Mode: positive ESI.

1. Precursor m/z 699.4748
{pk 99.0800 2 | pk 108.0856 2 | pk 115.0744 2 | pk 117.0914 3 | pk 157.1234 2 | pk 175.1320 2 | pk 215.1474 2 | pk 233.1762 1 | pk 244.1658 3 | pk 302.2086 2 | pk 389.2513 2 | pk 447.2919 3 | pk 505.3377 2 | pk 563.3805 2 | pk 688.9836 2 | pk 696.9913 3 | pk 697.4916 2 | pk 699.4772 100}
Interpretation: Small ions: 117.0914 C6H13O2+. No formula scored well. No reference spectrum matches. RT = 7.8 min

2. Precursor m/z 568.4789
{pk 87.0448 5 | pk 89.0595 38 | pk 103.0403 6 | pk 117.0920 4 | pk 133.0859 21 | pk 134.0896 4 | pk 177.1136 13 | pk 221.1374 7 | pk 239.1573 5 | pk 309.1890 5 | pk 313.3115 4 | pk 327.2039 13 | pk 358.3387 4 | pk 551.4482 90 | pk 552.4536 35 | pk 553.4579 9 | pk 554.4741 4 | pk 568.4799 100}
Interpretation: Tentative composition C30H66NO8+. This ion alone may not settle the call. RT = 7.7 min

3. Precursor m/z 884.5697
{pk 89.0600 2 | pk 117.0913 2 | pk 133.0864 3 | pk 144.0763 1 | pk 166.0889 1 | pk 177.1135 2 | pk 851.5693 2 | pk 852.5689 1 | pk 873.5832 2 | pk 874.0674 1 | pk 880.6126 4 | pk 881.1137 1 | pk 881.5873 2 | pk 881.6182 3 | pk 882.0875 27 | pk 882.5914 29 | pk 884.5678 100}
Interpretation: Small ions: 133.0864 C6H13O3+, 117.0913 C6H13O2+, 89.0600 C4H9O2+. No formula scored well. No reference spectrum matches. RT = 7.8 min

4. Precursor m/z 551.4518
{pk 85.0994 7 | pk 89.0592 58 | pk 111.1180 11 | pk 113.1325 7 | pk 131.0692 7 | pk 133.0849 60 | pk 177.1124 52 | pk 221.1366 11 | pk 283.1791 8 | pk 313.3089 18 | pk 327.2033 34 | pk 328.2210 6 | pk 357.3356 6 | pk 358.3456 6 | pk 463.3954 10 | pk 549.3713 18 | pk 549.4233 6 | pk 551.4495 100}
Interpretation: Ion formula C30H63O8+; adduct and structure open. This scan alone may not settle the call. RT = 7.7 min

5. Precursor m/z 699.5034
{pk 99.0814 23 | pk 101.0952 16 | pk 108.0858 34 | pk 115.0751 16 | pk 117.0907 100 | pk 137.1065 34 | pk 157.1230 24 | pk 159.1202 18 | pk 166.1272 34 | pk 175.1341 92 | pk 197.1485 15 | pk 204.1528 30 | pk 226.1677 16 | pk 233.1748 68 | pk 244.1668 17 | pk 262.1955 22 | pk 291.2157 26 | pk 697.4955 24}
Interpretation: Small ions: 157.1230 C9H17O2+. No formula scored well. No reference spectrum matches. RT = 7.8 min

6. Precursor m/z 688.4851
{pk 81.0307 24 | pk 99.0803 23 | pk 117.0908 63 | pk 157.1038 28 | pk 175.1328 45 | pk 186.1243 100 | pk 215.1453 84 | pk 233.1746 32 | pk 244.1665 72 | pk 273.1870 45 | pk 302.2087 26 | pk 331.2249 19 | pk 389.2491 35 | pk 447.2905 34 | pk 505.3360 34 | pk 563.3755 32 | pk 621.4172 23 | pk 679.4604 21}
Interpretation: No formula scored well. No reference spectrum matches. RT = 7.8 min

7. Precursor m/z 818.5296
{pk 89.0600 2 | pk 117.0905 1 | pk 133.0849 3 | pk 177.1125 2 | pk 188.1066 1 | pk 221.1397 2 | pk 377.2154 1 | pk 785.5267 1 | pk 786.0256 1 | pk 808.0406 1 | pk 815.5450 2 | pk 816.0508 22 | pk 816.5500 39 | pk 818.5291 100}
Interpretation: Tentative composition C46H77NO9P+. This scan alone may not settle the call. RT = 7.8 min

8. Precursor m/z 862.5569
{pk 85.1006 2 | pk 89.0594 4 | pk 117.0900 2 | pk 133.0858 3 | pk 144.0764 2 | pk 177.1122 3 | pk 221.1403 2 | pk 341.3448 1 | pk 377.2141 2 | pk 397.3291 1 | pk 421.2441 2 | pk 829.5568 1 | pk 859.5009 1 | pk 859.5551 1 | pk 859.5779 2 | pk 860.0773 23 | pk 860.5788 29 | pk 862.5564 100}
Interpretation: Small ions: 144.0764 C5H10N3O2+, 89.0594 C4H9O2+, 85.1006 C6H13+. No formula scored well. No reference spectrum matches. RT = 7.8 min
